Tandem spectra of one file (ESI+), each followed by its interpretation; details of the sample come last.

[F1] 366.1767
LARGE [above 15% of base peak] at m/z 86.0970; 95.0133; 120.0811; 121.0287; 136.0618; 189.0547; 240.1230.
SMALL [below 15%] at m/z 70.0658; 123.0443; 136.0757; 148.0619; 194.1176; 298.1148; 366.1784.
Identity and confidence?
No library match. Candidate ion formulas, none certain: C16H24N5O5+ (score 0.12, explains 95%). Losses from the precursor: C5H8 to 298.1148. Fragments with one fitting formula: 148.0619 C6H6N5+, 136.0757 C8H10NO+, 136.0618 C5H6N5+, 123.0443 C7H7O2+, 120.0811 C8H10N+, 95.0133 C5H3O2+, 86.0970 C5H12N+. Often a marker: 136.0618 (protonated adenine), 120.0811 (phenylalanine immonium), 86.0970 (leucine or isoleucine immonium); isomers are possible. Elutes at 482 s.

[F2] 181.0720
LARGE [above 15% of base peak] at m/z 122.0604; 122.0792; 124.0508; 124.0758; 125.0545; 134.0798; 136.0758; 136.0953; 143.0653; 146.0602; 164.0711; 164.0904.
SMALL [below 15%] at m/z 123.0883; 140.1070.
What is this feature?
Tentative composition C7H9N4O2+. Some main peaks are unassigned, so the spectrum may be mixed. Elutes at 471 s.

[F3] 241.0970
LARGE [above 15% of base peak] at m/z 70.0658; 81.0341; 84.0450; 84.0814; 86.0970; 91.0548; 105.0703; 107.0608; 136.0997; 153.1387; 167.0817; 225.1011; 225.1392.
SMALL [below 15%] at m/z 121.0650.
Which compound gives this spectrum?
Composition C14H13N2O2+; not identified further. This scan alone may not settle the call. Elutes at 486 s.

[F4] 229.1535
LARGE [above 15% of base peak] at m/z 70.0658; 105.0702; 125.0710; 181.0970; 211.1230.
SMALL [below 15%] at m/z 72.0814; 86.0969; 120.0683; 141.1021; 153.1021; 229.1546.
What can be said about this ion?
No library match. Formula: undetermined. Fragments with one fitting formula: 153.1021 C8H13N2O+, 125.0710 C6H9N2O+. Elutes at 490 s.

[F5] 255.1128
LARGE [above 15% of base peak] at m/z 237.1025 [C15H13N2O+ (loss of H2O)]; 255.1129 [precursor].
SMALL [below 15%] at m/z 70.0669; 121.0663; 135.0554 [C7H7N2O+]; 137.0709 [C7H9N2O+]; 169.0760 [C11H9N2+ (loss of C4H6O2)]; 195.0926 [C13H11N2+ (loss of C2H4O2)]; 205.1336; 209.1083 [C14H13N2+ (loss of CH2O2)]; 219.0925 [C15H11N2+ (loss of 2 H2O)]; 219.1499; 237.1238; 237.1595.
Best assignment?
Tentative composition C15H15N2O2+. Confidence 0.77. Elutes at 472 s.
Ranked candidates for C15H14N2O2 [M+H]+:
- 3-benzo[g]quinoxalin-3-ylpropane-1,2-diol, OCC(O)Cc1cnc2cc3ccccc3cc2n1: 26%
- none of these: 74%

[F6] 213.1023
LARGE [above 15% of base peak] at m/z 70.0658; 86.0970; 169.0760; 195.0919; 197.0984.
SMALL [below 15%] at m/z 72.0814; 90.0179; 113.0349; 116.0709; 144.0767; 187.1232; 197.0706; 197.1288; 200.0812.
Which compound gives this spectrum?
Tentative composition C13H13N2O+. Some main peaks are unassigned, so the spectrum may be mixed. Elutes at 483 s.

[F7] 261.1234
LARGE [above 15% of base peak] at m/z 70.0658 [C4H8N+]; 116.0709 [C5H10NO2+]; 120.0810 [C8H10N+].
SMALL [below 15%] at m/z 103.0546; 136.0757 [C8H10NO+].
What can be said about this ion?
[M+H]+ of C14H16N2O3; probably cyclo(tyrosyl-prolyl), O=C1NC(Cc2ccc(O)cc2)C(=O)N2CCCC12 or a near isomer. Likely class: Carboxylic acids and derivatives. Confidence 0.72. Elutes at 481 s.
Ranked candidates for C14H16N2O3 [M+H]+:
- cyclo(tyrosyl-prolyl), O=C1NC(Cc2ccc(O)cc2)C(=O)N2CCCC12: 72%
- cyclo(-L-Phe-D-6-Hyp), O=C1C(Cc2ccccc2)N=C(O)C2(O)CCCN12: 8%
- 3S-hydroxylcyclo(S-Pro-S-Phe), O=C1NC(Cc2ccccc2)C(=O)N2C(O)CCC12: 7%
- cyclo(Phe-4-Hyp), O=C1C(Cc2ccccc2)N=C(O)C2CC(O)CN12: 4%
- none of these: 9%

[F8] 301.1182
LARGE [above 15% of base peak] at m/z 185.0709 [C11H9N2O+]; 211.0865 [C13H11N2O+ (loss of C3H6O3)]; 239.0812 [C14H11N2O2+ (loss of C2H6O2)]; 283.1075 [C16H15N2O3+ (loss of H2O)].
SMALL [below 15%] at m/z 144.0807; 213.0657; 222.0785; 235.0865 [C15H11N2O+ (loss of CH6O3)]; 247.0864 [C16H11N2O+ (loss of 3 H2O)]; 265.0969 [C16H13N2O2+ (loss of 2 H2O)]; 301.1186 [precursor].
Which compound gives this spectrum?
Tentatively 3,4,5-trihydroxy-1-(9H-pyrido[3,4-b]indol-1-yl)pentan-1-one, O=C(CC(O)C(O)CO)c1nccc2c1[nH]c1ccccc12 (C16H16N2O4, [M+H]+). Likely class: Harmala alkaloids. Confidence 0.64. Elutes at 493 s.
Ranked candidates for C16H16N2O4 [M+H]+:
- 3,4,5-trihydroxy-1-(9H-pyrido[3,4-b]indol-1-yl)pentan-1-one, O=C(CC(O)C(O)CO)c1nccc2c1[nH]c1ccccc12: 64%
- 3,4,5-trihydroxy-2-(9H-pyrido[3,4-b]indol-1-yl)pentanal, O=CC(c1nccc2c1[nH]c1ccccc12)C(O)C(O)CO: 3%
- none of these: 33%

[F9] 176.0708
LARGE [above 15% of base peak] at m/z 91.0547 [C7H7+ (loss of C3H3NO2)]; 95.0496 [C6H7O+ (loss of C4H3NO)]; 105.0702 [C8H9+ (loss of C2HNO2)]; 107.0495 [C7H7O+ (loss of C3H3NO)]; 122.0602 [C7H8NO+ (loss of C3H2O)]; 122.0966; 123.0681 [C7H9NO+•]; 132.0808 [C9H10N+ (loss of CO2)]; 133.0648 [C9H9O+ (loss of HNCO)]; 135.0806; 136.0757; 150.0913; 160.0756; 161.0596.
Best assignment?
Tentative composition C10H10NO2+. Confidence 0.77. Elutes at 490 s.

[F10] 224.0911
LARGE [above 15% of base peak] at m/z 84.0450 [C4H6NO+]; 86.0970; 108.0448 [C6H6NO+]; 123.0440 [C7H7O2+]; 126.0551 [C6H8NO2+ (loss of C5H6O2)]; 135.0442 [C8H7O2+ (loss of C3H7NO2)]; 147.0444 [C9H7O2+ (loss of C2H7NO2)]; 161.0592 [C10H9O2+ (loss of CH5NO2)]; 165.0545 [C9H9O3+ (loss of C2H5NO)]; 179.1181; 193.1337; 197.1286; 207.0914; 207.1125.
Identity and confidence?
Tentative composition C11H14NO4+. This scan alone may not settle the call. Confidence 0.78. Elutes at 487 s.

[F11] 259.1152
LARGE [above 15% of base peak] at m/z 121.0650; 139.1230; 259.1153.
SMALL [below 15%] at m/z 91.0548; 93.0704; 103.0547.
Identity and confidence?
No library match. Candidate ion formulas, none certain: C8H15N6O4+ (score 0.17, explains 100%). Fragments with one fitting formula: 139.1230 C8H15N2+, 121.0650 C8H9O+, 103.0547 C8H7+, 93.0704 C7H9+, 91.0548 C7H7+. Elutes at 490 s.

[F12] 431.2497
LARGE [above 15% of base peak] at m/z 70.0658 [C4H8N+]; 72.0815 [C4H10N+]; 86.0970 [C5H12N+]; 87.1003.
SMALL [below 15%] at m/z 102.0553 [C4H8NO2+]; 116.0710 [C5H10NO2+]; 120.0812 [C8H10N+]; 132.1021 [C6H14NO2+]; 137.0711 [C7H9N2O+]; 159.0918 [C10H11N2+]; 171.1128 [C8H15N2O2+]; 243.1338 [C11H19N2O4+]; 244.1371; 272.1760 [C16H22N3O+].
Identity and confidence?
Likely formula C19H34N4O7 ([M+H]+, ion C19H35N4O7+). This scan alone may not settle the call. Confidence 0.86. Elutes at 475 s.

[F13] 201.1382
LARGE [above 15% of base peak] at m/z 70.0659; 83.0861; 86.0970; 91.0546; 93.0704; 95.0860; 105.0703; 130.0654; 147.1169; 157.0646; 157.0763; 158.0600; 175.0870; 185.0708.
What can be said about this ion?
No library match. Formula: undetermined. Fragments with one fitting formula: 157.0763 C10H9N2+, 147.1169 C11H15+, 130.0654 C9H8N+, 105.0703 C8H9+, 95.0860 C7H11+, 93.0704 C7H9+, 91.0546 C7H7+, 86.0970 C5H12N+, 83.0861 C6H11+. Often a marker: 130.0654 (indole methylene), 91.0546 (benzyl or tropylium), 86.0970 (leucine or isoleucine immonium); isomers are possible. Elutes at 491 s.

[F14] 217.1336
LARGE [above 15% of base peak] at m/z 120.0810 [C8H10N+ (loss of C5H7NO)]; 159.0917 [C10H11N2+ (loss of C3H6O)]; 160.0757 [C10H10NO+ (loss of C3H7N)]; 201.1393; 202.0861.
SMALL [below 15%] at m/z 72.0815 [C4H10N+]; 86.0970 [C5H12N+]; 95.0860 [C7H11+]; 105.0702 [C8H9+]; 132.0809 [C9H10N+ (loss of C4H7NO)]; 159.1169 [C12H15+ (loss of CH2N2O)]; 170.0601; 201.0668; 201.1640.
Annotation?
Likely formula C13H16N2O ([M+H]+, ion C13H17N2O+). Confidence 0.79. Elutes at 477 s.

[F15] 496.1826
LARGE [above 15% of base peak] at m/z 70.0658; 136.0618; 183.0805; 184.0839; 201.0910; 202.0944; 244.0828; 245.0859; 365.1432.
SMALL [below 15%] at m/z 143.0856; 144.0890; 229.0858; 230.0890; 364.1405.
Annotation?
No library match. Formula: undetermined. Losses from the precursor: C5H8O4 to 364.1405. Fragments with one fitting formula: 143.0856 C11H11+, 136.0618 C5H6N5+. Often a marker: 136.0618 (protonated adenine); isomers are possible. Elutes at 477 s.

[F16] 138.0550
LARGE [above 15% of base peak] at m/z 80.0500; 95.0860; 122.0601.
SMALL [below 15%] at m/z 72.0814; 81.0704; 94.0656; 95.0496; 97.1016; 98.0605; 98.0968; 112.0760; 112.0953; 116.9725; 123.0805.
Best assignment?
Composition C7H8NO2+; not identified further. Elutes at 479 s.

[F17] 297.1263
LARGE [above 15% of base peak] at m/z 104.0533 [C4H10NS+]; 120.0810 [C8H10N+]; 166.0863 [C9H12NO2+]; 297.1241 [precursor].
SMALL [below 15%] at m/z 70.0659 [C4H8N+]; 84.0813 [C5H10N+]; 86.0970 [C5H12N+]; 123.0795; 152.0708 [C8H10NO2+]; 160.0372; 191.1542 [C12H19N2+]; 249.1238 [C13H17N2O3+ (loss of CH4S)]; 279.1136; 279.1714.
Annotation?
[M+H]+ of C14H20N2O3S; probably H-Phe-Met-OH, CSCCC(NC(=O)C(N)Cc1ccccc1)C(=O)O or a near isomer. This scan alone may not settle the call. Confidence 0.74. Elutes at 476 s.
Ranked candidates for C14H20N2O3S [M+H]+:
- H-Phe-Met-OH, CSCCC(NC(=O)C(N)Cc1ccccc1)C(=O)O: 74%
- none of these: 26%

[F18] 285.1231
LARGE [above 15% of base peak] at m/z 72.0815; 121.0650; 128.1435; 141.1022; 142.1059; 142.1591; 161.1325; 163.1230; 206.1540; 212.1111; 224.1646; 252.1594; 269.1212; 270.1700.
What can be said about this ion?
Composition C16H17N2O3+; not identified further. This scan alone may not settle the call. Some main peaks are unassigned, so the spectrum may be mixed. Elutes at 492 s.

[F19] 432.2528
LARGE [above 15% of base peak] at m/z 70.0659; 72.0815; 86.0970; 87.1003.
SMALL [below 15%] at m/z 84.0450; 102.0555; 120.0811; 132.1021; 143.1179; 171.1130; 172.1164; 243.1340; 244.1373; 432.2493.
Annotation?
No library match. Candidate ion formulas, none certain: C20H38N3O5S+ (score 0.25, explains 71%). Fragments with one fitting formula: 171.1130 C8H15N2O2+, 143.1179 C7H15N2O+, 132.1021 C6H14NO2+, 120.0811 C8H10N+, 102.0555 C4H8NO2+, 86.0970 C5H12N+, 84.0450 C4H6NO+. Often a marker: 86.0970 (leucine or isoleucine immonium); isomers are possible. Elutes at 473 s.

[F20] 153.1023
LARGE [above 15% of base peak] at m/z 72.9378; 79.0548 [C6H7+ (loss of C2H6N2O)]; 81.0705 [C6H9+ (loss of C2H4N2O)]; 84.0813 [C5H10N+ (loss of C3H3NO)]; 85.0653 [C5H9O+ (loss of C3H4N2)]; 95.0496 [C6H7O+ (loss of C2H6N2)]; 99.0921 [C5H11N2+ (loss of C3H2O)]; 109.0651 [C7H9O+ (loss of CH4N2)]; 113.9639; 114.0916 [C6H12NO+ (loss of C2HN)]; 123.0442; 127.0866 [C6H11N2O+ (loss of C2H2)]; 137.0056; 137.0598.
What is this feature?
Composition C8H13N2O+; not identified further. This scan alone may not settle the call. Confidence 0.94. Elutes at 473 s.

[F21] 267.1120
LARGE [above 15% of base peak] at m/z 95.0609 [C5H7N2+]; 110.0717; 137.0717 [C7H9N2O+]; 169.0761 [C11H9N2+ (loss of C5H6O2)]; 181.0760 [C12H9N2+ (loss of C4H6O2)]; 251.1167; 251.1394.
SMALL [below 15%] at m/z 70.0658 [C4H8N+]; 83.0498 [C5H7O+]; 84.0814; 136.0618; 144.0807 [C10H10N+]; 156.0769; 251.1754.
What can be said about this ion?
Tentative composition C16H15N2O2+. This scan alone may not settle the call. Confidence 0.75. Elutes at 479 s.

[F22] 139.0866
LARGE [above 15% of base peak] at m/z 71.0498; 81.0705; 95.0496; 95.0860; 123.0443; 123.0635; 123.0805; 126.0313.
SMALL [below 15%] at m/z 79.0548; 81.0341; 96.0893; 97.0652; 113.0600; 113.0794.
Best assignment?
Tentative composition C7H11N2O+. Some main peaks are unassigned, so the spectrum may be mixed. Elutes at 481 s.

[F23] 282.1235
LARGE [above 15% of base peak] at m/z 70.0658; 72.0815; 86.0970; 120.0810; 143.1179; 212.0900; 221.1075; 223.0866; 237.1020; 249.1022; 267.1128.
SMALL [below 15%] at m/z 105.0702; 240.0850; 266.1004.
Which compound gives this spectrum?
Tentative composition C16H16N3O2+. This scan alone may not settle the call. Elutes at 475 s.

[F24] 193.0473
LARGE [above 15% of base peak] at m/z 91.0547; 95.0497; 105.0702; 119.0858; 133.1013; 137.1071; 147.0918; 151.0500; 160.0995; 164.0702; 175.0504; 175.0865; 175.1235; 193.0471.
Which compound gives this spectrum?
Tentative composition C8H10NaO4+. Another ion of the same compound would help confirm this. Elutes at 487 s.

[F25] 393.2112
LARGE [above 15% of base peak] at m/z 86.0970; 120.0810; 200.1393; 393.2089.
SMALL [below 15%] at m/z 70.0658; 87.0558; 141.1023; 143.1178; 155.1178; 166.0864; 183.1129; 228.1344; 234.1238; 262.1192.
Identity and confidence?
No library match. Formula: undetermined. Fragments with one fitting formula: 155.1178 C8H15N2O+, 143.1178 C7H15N2O+, 141.1023 C7H13N2O+, 120.0810 C8H10N+, 87.0558 C3H7N2O+, 86.0970 C5H12N+. Often a marker: 120.0810 (phenylalanine immonium), 86.0970 (leucine or isoleucine immonium); isomers are possible. Elutes at 488 s.

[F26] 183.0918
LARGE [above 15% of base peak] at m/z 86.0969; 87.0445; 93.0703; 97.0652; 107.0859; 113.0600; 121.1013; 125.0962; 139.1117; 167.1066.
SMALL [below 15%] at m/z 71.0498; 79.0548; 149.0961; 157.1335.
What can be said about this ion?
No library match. Formula: undetermined. Fragments with one fitting formula: 121.1013 C9H13+, 86.0969 C5H12N+, 79.0548 C6H7+. Often a marker: 86.0969 (leucine or isoleucine immonium); isomers are possible. Elutes at 483 s.

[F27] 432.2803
LARGE [above 15% of base peak] at m/z 89.0602 [C4H9O2+ from *CCOCCO]; 133.0860 [C6H13O3+ from *CCOCCOCCO]; 177.1121 [C8H17O4+ from *CCOCCOCCOCCO]; 415.2534 [C18H39O10+ (loss of NH3)].
SMALL [below 15%] at m/z 87.0446 [C4H7O2+]; 221.1383.
Best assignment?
Likely Nonaethylene glycol, OCCOCCOCCOCCOCCOCCOCCOCCOCCO (C18H38O10, [M+NH4]+). Likely class: Organooxygen compounds. Confidence 0.88. Elutes at 490 s.
Ranked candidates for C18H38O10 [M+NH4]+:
- Nonaethylene glycol, OCCOCCOCCOCCOCCOCCOCCOCCOCCO: 88%
- none of these: 12%

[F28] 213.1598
LARGE [above 15% of base peak] at m/z 70.0658 [C4H8N+]; 86.0970 [C5H12N+]; 169.1334 [C9H17N2O+ (loss of C2H4O)]; 197.1076.
SMALL [below 15%] at m/z 72.0814 [C4H10N+]; 85.0401 [C3H5N2O+]; 101.0714 [C4H9N2O+]; 113.0713 [C5H9N2O+]; 116.0709 [C5H10NO2+ (loss of C6H11N)]; 141.0657 [C6H9N2O2+ (loss of C5H12)]; 141.1022 [C7H13N2O+ (loss of C4H8O)]; 187.1439 [C9H19N2O2+ (loss of C2H2)]; 197.0703; 197.1282 [C10H17N2O2+ (loss of CH4)].
Best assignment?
Composition C11H21N2O2+; not identified further. Likely class: Carboxylic acids and derivatives. Confidence 0.95. Elutes at 472 s.

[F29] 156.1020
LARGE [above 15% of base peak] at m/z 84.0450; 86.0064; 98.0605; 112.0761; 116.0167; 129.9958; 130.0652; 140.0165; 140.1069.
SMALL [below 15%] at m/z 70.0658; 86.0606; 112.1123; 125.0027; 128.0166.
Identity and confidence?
Composition C8H14NO2+; not identified further. Some main peaks are unassigned, so the spectrum may be mixed. Elutes at 473 s.

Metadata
Instrument: Q Exactive
Study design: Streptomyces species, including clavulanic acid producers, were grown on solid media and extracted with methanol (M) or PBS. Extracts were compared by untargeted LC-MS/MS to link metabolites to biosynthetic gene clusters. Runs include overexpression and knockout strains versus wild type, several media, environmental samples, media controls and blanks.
Run type: medium control
Medium: MYM
Extract: methanol
Project: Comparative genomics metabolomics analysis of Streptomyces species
